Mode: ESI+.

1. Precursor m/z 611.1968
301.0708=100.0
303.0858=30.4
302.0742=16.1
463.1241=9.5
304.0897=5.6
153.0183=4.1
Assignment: [M+H]+ of C28H34O15; probably Hesperidin, COc1ccc(C2CC(=O)c3c(O)cc(OC4OC(COC5OC(C)C(O)C(O)C5O)C(O)C(O)C4O)cc3O2)cc1O or a near isomer. Class: Flavonoids. tR 246 s.
Candidates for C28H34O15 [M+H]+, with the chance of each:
  Hesperidin, COc1ccc(C2CC(=O)c3c(O)cc(OC4OC(COC5OC(C)C(O)C(O)C5O)C(O)C(O)C4O)cc3O2)cc1O: 43%
  Neohesperidin, COc1ccc(C2CC(=O)c3c(O)cc(OC4OC(CO)C(O)C(O)C4OC4OC(C)C(O)C(O)C4O)cc3O2)cc1O: 11%
  not listed: 46%

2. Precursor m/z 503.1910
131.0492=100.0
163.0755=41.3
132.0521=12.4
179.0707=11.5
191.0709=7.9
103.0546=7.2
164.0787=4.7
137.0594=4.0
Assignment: Tentative composition C26H31O10+. tR 246 s.

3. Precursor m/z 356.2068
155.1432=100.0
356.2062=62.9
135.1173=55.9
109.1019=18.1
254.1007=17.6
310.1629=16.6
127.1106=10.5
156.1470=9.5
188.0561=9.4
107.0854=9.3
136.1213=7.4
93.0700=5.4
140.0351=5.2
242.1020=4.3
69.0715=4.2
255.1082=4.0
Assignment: Composition C18H30NO6+; not identified further. Class: Carboxylic acids and derivatives. This scan alone may not settle the call. tR 249 s.

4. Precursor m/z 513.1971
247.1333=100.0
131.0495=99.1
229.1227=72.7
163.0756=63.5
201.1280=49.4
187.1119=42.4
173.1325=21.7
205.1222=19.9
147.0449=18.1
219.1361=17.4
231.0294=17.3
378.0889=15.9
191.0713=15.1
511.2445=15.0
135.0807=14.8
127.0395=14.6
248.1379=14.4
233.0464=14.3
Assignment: Assigned ions: 247.1333 C15H19O3+, 229.1227 C15H17O2+, 163.0756 C10H11O2+, 131.0495 C9H7O+. C24H33O12+; most likely C24H32O12 as [M+H]+. No structure assigned. tR 251 s.

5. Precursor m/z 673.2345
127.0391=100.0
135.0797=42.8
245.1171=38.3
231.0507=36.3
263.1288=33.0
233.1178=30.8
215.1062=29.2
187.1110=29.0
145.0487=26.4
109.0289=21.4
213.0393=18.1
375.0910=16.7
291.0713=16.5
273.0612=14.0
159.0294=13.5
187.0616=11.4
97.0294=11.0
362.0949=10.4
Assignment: C30H41O17+; most likely C30H40O17 as [M+H]+. No structure assigned. tR 253 s.

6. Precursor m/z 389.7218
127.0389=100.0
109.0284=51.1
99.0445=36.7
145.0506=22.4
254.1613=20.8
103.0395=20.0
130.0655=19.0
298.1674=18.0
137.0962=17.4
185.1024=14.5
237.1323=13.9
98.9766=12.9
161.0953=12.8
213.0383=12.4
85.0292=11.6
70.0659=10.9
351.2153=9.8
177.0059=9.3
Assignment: Low-mass fragments fit 130.0655 C9H8N+, 127.0389 C6H7O3+, 109.0284 C6H5O2+, 103.0395 C4H7O3+, 99.0445 C5H7O2+. No formula scored well. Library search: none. tR 254 s.

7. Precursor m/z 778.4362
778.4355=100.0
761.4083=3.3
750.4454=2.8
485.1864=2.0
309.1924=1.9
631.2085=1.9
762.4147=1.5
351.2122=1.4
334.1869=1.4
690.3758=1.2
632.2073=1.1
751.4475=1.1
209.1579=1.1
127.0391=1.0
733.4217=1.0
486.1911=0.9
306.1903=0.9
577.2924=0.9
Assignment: Neutral losses: NH3 to 761.4083. C38H56N11O7+; most likely C38H55N11O7 as [M+H]+. No structure assigned. Class: Carboxylic acids and derivatives. This scan alone may not settle the call. tR 255 s.

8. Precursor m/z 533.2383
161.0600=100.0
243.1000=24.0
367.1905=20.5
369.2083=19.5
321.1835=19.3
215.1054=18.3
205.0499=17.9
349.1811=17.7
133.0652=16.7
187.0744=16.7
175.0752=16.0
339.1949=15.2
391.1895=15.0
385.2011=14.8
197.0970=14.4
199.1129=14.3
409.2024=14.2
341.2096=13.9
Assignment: Assigned ions: 367.1905 C23H27O4+, 205.0499 C11H9O4+, 161.0600 C10H9O2+. [M+H]+ of C28H36O10; a weak lead is Nomilinic acid, CC(=O)OC(CC(=O)O)C1(C)C(C(C)(C)O)CC(=O)C2(C)C1CCC1(C)C(c3ccoc3)OC(=O)C3OC312 or something close to it. tR 259 s.
Candidates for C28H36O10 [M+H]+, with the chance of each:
  Nomilinic acid, CC(=O)OC(CC(=O)O)C1(C)C(C(C)(C)O)CC(=O)C2(C)C1CCC1(C)C(c3ccoc3)OC(=O)C3OC312: 46%
  CC(=O)OC(C)(C)C1C(=O)CC2(C)C(CCC3(C)C(c4ccoc4)OC(=O)C4OC432)C1(C)C(O)CC(=O)O: 6%
  CC(=O)OC1CC2C(C)(C)OC(=O)CC(O)C2(C)C2C(O)CC3(C)C(c4ccoc4)OC(=O)C4OC43C12C: 5%
  not listed: 43%

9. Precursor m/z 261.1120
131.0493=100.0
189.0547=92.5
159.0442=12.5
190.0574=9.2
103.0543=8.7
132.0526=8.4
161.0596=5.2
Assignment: [M+H]+ of C15H16O4; a weak lead is Isomeranzin, COc1ccc2ccc(=O)oc2c1CC(=O)C(C)C or something close to it. Class: Coumarins and derivatives. tR 259 s.
Candidates, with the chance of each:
  Meranzin, COc1ccc2ccc(=O)oc2c1CC(O)C(C)(C)O as [M+H-H2O]+: 13%
  Isomeranzin, COc1ccc2ccc(=O)oc2c1CC(=O)C(C)C as [M+H]+: 9%
  Meranzin, COc1ccc2ccc(=O)oc2c1CC1OC1(C)C as [M+H]+: 8%
  not listed: 70%

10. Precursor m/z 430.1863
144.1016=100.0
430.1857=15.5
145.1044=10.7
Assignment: Tentative composition C23H28NO7+. tR 261 s.

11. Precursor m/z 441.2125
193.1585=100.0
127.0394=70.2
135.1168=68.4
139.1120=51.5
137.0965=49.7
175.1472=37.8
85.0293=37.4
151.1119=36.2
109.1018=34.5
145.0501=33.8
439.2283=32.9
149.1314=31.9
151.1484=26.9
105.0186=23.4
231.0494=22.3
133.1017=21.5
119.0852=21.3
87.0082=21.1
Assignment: Fragment formulas: 193.1585 C13H21O+, 139.1120 C9H15O+, 135.1168 C10H15+, 127.0394 C6H7O3+. C22H33O9+; most likely C22H32O9 as [M+H]+. No structure assigned. tR 264 s.

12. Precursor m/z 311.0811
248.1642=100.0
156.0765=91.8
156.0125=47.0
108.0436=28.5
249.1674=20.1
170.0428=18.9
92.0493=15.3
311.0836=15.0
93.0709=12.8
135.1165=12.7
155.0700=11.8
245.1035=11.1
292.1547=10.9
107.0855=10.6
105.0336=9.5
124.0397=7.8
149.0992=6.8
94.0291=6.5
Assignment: Peaks explained: 156.0765 C6H10N3O2+, 108.0436 C6H6NO+. Composition C12H15N4O4S+; not identified further. Class: Benzene and substituted derivatives. tR 264 s.

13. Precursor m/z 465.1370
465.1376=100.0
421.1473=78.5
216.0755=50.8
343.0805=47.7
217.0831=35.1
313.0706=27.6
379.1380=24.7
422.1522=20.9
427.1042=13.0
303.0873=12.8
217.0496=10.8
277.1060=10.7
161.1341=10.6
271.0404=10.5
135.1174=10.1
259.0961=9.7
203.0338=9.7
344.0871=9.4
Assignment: Neutral losses: CO2 to 421.1473. Main product ions: 421.1473 C19H26NaO9+, 313.0706 C17H13O6+, 303.0873 C16H15O6+, 217.0831 C11H14NaO3+. Tentative composition C20H26NaO11+. tR 267 s.

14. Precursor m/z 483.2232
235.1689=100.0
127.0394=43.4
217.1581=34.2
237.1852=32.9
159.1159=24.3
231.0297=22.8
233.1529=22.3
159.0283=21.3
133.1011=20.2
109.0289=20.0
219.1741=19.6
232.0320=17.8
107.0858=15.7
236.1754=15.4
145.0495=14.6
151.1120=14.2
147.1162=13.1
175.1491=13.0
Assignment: C24H35O10+; most likely C24H34O10 as [M+H]+. No structure assigned. Class: Prenol lipids. This scan alone may not settle the call. tR 270 s.

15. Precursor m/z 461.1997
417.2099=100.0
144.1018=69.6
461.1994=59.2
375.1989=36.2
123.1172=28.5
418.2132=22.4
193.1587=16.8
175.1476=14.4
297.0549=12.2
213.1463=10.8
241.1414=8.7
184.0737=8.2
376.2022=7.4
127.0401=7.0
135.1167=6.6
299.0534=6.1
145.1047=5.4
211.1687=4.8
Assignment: Neutral losses: CO2 to 417.2099, C3H2O3 to 375.1989. Low-mass fragments fit 144.1018 C7H14NO2+, 135.1167 C10H15+, 123.1172 C9H15+. No formula scored well. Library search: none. tR 272 s.

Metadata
Source given for the study: food metagenome
Acquired on: maXis
Study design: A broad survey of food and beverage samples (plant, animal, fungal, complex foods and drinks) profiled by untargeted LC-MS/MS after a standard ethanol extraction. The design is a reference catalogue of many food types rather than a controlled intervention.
Setting: solid material, frozen
Material: Lemon_peel
Extract: ethanol-water (19:1)
Method: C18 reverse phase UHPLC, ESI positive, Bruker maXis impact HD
Food category: food_source_plant
Data set: GFOP - Food - Beverage - Data set 1
